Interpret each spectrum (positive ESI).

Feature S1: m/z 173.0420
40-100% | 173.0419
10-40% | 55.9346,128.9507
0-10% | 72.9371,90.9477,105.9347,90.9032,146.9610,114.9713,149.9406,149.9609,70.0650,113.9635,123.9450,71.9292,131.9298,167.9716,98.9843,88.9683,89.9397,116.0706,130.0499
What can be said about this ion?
Unassigned. Observed at 1.1 min.

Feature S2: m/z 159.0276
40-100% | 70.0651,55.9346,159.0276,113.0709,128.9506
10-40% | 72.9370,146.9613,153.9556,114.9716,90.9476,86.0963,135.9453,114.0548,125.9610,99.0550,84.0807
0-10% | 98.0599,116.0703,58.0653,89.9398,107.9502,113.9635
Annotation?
Ion formula probably C5H4N4NaO+. May be an in-source fragment. Some main peaks are unassigned, so the spectrum may be mixed. Observed at 1.1 min.

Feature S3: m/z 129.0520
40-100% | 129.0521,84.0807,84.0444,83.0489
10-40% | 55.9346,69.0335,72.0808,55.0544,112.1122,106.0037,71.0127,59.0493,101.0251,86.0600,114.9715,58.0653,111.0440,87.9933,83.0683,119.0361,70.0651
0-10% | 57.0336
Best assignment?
Small ions: 84.0444 C4H6NO+, 71.0127 C3H3O2+, 59.0493 C3H7O+, 57.0336 C3H5O+. Often a marker: 84.0444 (glutamate or glutamine fragment); isomers are possible. Observed at 1.1 min.

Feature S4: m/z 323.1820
40-100% | 60.0558,127.0865 [C6H11N2O+]
10-40% | 58.0653 [C3H8N+],264.1337 [C13H18N3O3+ (loss of CH5N3)]
0-10% | 84.0807 [C5H10N+],150.0548 [C8H8NO2+],238.1544 [C12H20N3O2+ (loss of C2H3N3O)],219.0763,176.0704,72.0807,323.1827 [precursor]
Best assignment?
Ion formula probably C14H23N6O3+. Observed at 1.1 min.

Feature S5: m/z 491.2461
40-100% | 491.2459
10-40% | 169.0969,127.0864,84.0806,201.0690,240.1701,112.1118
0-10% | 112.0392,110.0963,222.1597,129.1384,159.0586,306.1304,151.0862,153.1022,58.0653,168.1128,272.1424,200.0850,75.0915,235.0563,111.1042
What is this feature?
Small ions: 169.0969 C8H13N2O2+, 168.1128 C8H14N3O+, 153.1022 C8H13N2O+, 151.0862 C8H11N2O+, 129.1384 C7H17N2+, 127.0864 C6H11N2O+, 112.1118 C7H14N+, 112.0392 C5H6NO2+, 110.0963 C7H12N+, 84.0806 C5H10N+, 75.0915 C3H11N2+, 58.0653 C3H8N+. Often a marker: 84.0806 (lysine or pipecolate immonium); isomers are possible. Observed at 1.1 min.

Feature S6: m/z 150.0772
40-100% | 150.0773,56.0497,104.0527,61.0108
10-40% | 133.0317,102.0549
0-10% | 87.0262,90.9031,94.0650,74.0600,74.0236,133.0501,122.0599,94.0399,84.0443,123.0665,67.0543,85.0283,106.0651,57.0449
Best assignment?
Likely CNc1ncnc2nc[nH]c12 (C6H7N5, [M+H]+). Observed at 1.1 min.

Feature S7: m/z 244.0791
40-100% | 244.0790 [precursor],112.0505
10-40% | 84.0807 [C5H10N+],70.0651 [C4H8N+],100.0756 [C5H10NO+],116.0705 [C5H10NO2+],226.0170,226.0681 [C8H13NNaO5+ (loss of H2O)]
0-10% | 152.0707 [C8H10NO2+ (loss of H5NaO4)],180.0109,198.1111,84.0443 [C4H6NO+],72.0807 [C4H10N+],114.0913 [C6H12NO+],226.1183,86.0962 [C5H12N+],129.1021,134.0598 [C8H8NO+],180.0654,56.0497,72.0442,128.0705
What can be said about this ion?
Composition C8H15NNaO6+; not identified further. Another ion of the same compound would help confirm this. Observed at 1.1 min.

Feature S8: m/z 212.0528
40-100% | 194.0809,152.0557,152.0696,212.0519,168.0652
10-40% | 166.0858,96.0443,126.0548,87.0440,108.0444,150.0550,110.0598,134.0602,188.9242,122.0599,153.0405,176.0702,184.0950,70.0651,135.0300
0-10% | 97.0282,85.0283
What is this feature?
Composition C7H11NNaO5+; not identified further. Another ion of the same compound would help confirm this. Observed at 1.1 min.

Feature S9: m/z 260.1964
40-100% | 84.0807 [C5H10N+]
10-40% | 260.1964 [precursor],129.1021 [C6H13N2O+]
0-10% | 86.0963 [C5H12N+],147.1126 [C6H15N2O2+],243.1699 [C12H23N2O3+ (loss of NH3)],147.0764 [C5H11N2O3+],130.0498 [C5H8NO3+],101.1073,130.0863,128.0274,84.0442,56.0497
What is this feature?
Tentatively H-Lys-Leu-OH, CC(C)CC(NC(=O)C(N)CCCCN)C(=O)O or a related isomer (C12H25N3O3, [M+H]+). Likely class: Carboxylic acids and derivatives. Observed at 1.1 min.
Structure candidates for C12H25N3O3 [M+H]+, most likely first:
H-Lys-Leu-OH, CC(C)CC(NC(=O)C(N)CCCCN)C(=O)O, p=0.57
Lysyl-Isoleucine, CCC(C)C(NC(=O)C(N)CCCCN)C(=O)O, p=0.04
not listed, p=0.39

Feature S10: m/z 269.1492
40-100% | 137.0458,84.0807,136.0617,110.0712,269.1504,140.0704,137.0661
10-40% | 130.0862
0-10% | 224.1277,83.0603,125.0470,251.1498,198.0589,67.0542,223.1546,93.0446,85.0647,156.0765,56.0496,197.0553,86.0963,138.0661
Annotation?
Ion formula probably C13H21N2O4+. May be an in-source fragment. Observed at 1.1 min.

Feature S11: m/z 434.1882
40-100% | 434.1884 [precursor]
10-40% | 127.0865 [C6H11N2O+],72.0807 [C4H10N+],169.0971 [C8H13N2O2+],201.0691,84.0807 [C5H10N+]
0-10% | 70.0651 [C4H8N+],112.0392 [C5H6NO2+],112.1118 [C7H14N+],159.0588 [C6H11N2OS+],323.1564 [C12H27N4O2S2+],107.9938 [C2H6NS2+],99.0549 [C4H7N2O+],58.0654 [C3H8N+],151.0862 [C8H11N2O+],416.1809,240.1705 [C12H22N3O2+],392.1773 [C15H30N5O3S2+ (loss of C2H2O)],257.1975 [C12H25N4O2+],235.0564,110.0963 [C7H12N+],183.1128 [C9H15N2O2+]
Annotation?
Ion C17H32N5O4S2+, likely [M+H]+ of C17H31N5O4S2; structure open. Observed at 1.1 min.

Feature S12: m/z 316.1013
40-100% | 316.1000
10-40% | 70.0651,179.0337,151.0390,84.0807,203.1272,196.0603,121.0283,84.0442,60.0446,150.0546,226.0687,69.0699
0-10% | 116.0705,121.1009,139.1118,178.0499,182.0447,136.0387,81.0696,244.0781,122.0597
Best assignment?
Ranked ion formulas (unconfirmed): C13H18NO8+ 0.88. The first would be C13H17NO8 as [M+H]+. If C13H18NO8+: main product ions: 196.0603 C9H10NO4+, 182.0447 C8H8NO4+, 179.0337 C9H7O4+, 178.0499 C9H8NO3+, 151.0390 C8H7O3+, 150.0546 C8H8NO2+, 139.1118 C9H15O+, 136.0387 C7H6NO2+, 122.0597 C7H8NO+, 121.1009 C9H13+, 121.0283 C7H5O2+, 116.0705 C5H10NO2+, 84.0807 C5H10N+, 84.0442 C4H6NO+, 81.0696 C6H9+, 70.0651 C4H8N+, 69.0699 C5H9+, 60.0446 C2H6NO+. Losses from the precursor: C6H12O6 to 136.0387. Observed at 1.2 min.

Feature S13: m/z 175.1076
40-100% | 72.0807 [C4H10N+]
10-40% | 118.0861 [C5H12NO2+ (loss of C2H3NO)],129.1021 [C6H13N2O+ (loss of CH2O2)],70.0651 [C4H8N+]
0-10% | 55.0545 [C4H7+],112.0756 [C6H10NO+ (loss of CH5NO2)],104.0705 [C4H10NO2+ (loss of C3H5NO)],175.1063 [precursor],85.0283,116.0703,151.9380
Identity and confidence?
Tentatively Gly-Val, CC(C)C(NC(=O)CN)C(=O)O or a related isomer (C7H14N2O3, [M+H]+). Likely class: Carboxylic acids and derivatives. Observed at 1.2 min.
Structure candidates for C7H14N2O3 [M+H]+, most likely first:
Gly-Val, CC(C)C(NC(=O)CN)C(=O)O, p=0.56
Glycylnorvaline, CCCC(NC(=O)CN)C(=O)O, p=0.04
not listed, p=0.40

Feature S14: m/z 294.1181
40-100% | 138.0548 [C7H8NO2+]
10-40% | 126.0548 [C6H8NO2+],144.0654 [C6H10NO3+],84.0443 [C4H6NO+],168.0652 [C8H10NO3+],186.0758 [C8H12NO4+],84.0807 [C5H10N+],96.0443 [C5H6NO+],276.1073 [C11H18NO7+ (loss of H2O)],72.0807 [C4H10N+]
0-10% | 206.1174,98.0599 [C5H8NO+],86.0963 [C5H12N+],276.1435,97.0282 [C5H5O2+],107.0490 [C7H7O+],109.0283 [C6H5O2+],81.0334 [C5H5O+],70.0651 [C4H8N+],230.1384,69.0336,129.1019
Identity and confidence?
[M+H]+ of C11H19NO8; best candidate, uncertain: N-Acetylmuramic Acid, CC(=O)NC1C(O)OC(CO)C(O)C1OC(C)C(=O)O. Likely class: Organooxygen compounds. Observed at 1.2 min.
Structure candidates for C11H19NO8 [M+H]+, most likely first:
N-Acetylmuramic Acid, CC(=O)NC1C(O)OC(CO)C(O)C1OC(C)C(=O)O, p=0.67
not listed, p=0.33

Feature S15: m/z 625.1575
40-100% | 625.1569 [precursor],419.1149 [C15H24NaO12+],287.0734 [C10H16NaO8+]
10-40% | 155.0313 [C5H8NaO4+],437.1266
0-10% | 305.0833 [C10H18NaO9+],173.0422 [C5H10NaO5+],229.0327,69.0335,57.0336,97.0279,493.1127,239.0942,84.0807,245.0644,85.0282,256.2268,86.0960,102.9635
Which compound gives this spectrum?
Ion C22H34NaO19+, likely [M+Na]+ of C22H34O19; structure open. Observed at 1.2 min.
Structure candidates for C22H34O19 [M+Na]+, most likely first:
Ribocitrin, O=C(O)CCC(CC(=O)O)(OC1OC(CO)C(OC2OC(CO)C(O)C2OC2OC(CO)C(O)C2O)C1O)C(=O)O, p=0.46
O=C(O)CCC(CC(=O)O)(OC1OC(CO)C(OC2OC(CO)C(O)C2O)C1OC1OC(CO)C(O)C1O)C(=O)O, p=0.18
not listed, p=0.36

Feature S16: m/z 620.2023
40-100% | 97.0283 [C5H5O2+],115.0388 [C5H7O3+],265.0912 [C10H17O8+],133.0493 [C5H9O4+],189.0392 [C7H9O6+],69.0334 [C4H5O+]
10-40% | 207.0495 [C7H11O7+],171.0285 [C7H7O5+],85.0283 [C4H5O2+],247.0806 [C10H15O7+],57.0336 [C3H5O+],55.0180 [C3H3O+],73.0283 [C3H5O2+],145.0493 [C6H9O4+],143.0338 [C6H7O4+],187.0599 [C8H11O5+],99.0438 [C5H7O2+]
0-10% | 229.0705 [C10H13O6+],211.0598 [C10H11O5+],81.0333 [C5H5O+],157.0490 [C7H9O4+],109.0284 [C6H5O2+]
What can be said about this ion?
Ion C22H38NO19+, likely [M+NH4]+ of C22H34O19; structure open. Likely class: Organooxygen compounds. Observed at 1.2 min.
Structure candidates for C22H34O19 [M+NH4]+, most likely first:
Ribocitrin, O=C(O)CCC(CC(=O)O)(OC1OC(CO)C(OC2OC(CO)C(O)C2OC2OC(CO)C(O)C2O)C1O)C(=O)O, p=0.43
O=C(O)CCC(CC(=O)O)(OC1OC(CO)C(OC2OC(CO)C(O)C2O)C1OC1OC(CO)C(O)C1O)C(=O)O, p=0.11
not listed, p=0.46

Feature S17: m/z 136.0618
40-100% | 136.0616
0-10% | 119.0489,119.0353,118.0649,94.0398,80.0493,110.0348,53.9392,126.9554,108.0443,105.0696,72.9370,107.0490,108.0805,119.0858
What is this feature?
Composition C5H6N5+; not identified further. Observed at 1.2 min.

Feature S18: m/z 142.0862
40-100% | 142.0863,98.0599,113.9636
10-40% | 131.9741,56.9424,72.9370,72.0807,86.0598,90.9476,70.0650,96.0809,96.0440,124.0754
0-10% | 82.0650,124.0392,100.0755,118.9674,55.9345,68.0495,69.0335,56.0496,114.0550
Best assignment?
Composition C7H12NO2+; not identified further. Observed at 1.2 min.

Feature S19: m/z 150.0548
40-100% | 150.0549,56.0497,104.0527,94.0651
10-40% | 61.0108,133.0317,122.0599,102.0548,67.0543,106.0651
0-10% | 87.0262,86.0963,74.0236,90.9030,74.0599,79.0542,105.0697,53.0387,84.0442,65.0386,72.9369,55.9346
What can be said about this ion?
Composition C8H8NO2+; not identified further. Observed at 1.3 min.

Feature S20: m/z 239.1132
40-100% | 239.1139 [precursor],179.0561 [C7H7N4O2+ (loss of C3H8O)],224.0902 [C9H12N4O3+•]
10-40% | 123.0553 [C6H7N2O+],124.0587,136.0757 [C8H10NO+]
0-10% | 81.0447 [C4H5N2+],84.0806 [C5H10N+],182.0812 [C9H12NO3+ (loss of CH3N3)],165.0549,70.0651 [C4H8N+],95.0602 [C5H7N2+],116.0706 [C5H10NO2+],193.0722 [C8H9N4O2+ (loss of C2H6O)],108.0438 [C6H6NO+],193.0966,86.0963,194.0808,119.0492,82.0480,89.0595,123.0450
Best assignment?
Ion C10H15N4O3+, likely [M+H]+ of C10H14N4O3; structure open. Observed at 1.3 min.
Structure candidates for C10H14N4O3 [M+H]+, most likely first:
CC1=Nc2c([nH]c(=O)[nH]c2=O)N(CCO)C1C, p=0.10
not listed, p=0.90

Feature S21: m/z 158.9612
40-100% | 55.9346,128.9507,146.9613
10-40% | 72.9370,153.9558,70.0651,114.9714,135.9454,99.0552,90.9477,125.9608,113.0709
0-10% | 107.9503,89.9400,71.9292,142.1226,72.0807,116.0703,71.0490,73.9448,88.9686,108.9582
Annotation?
Likely inorganic or metal-containing ion. Observed at 1.3 min.

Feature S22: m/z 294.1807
40-100% | 84.0807 [C5H10N+]
10-40% | 294.1811 [precursor],129.1020 [C6H13N2O+]
0-10% | 138.0551 [C7H8NO2+],277.1548 [C15H21N2O3+ (loss of NH3)],120.0806 [C8H10N+],276.1437,147.1128,56.0497,84.0442,130.0861,126.0548,230.1381,101.1072,88.0395,86.0963
What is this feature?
Tentatively Lysylphenylalanine, NCCCCC(N)C(=O)NC(Cc1ccccc1)C(=O)O or a related isomer (C15H23N3O3, [M+H]+). Observed at 1.3 min.
Structure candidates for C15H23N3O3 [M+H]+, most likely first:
Lysylphenylalanine, NCCCCC(N)C(=O)NC(Cc1ccccc1)C(=O)O, p=0.57
phenylalanyllysine, NCCCCC(NC(=O)C(N)Cc1ccccc1)C(=O)O, p=0.06
not listed, p=0.37

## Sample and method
Sample origin: Mus musculus
MS platform: Q Exactive
Genotype: heterozygous Baat knockout
Material: feces
Extract: 70% methanol
Title: BAAT knockout mouse metabolome
Repository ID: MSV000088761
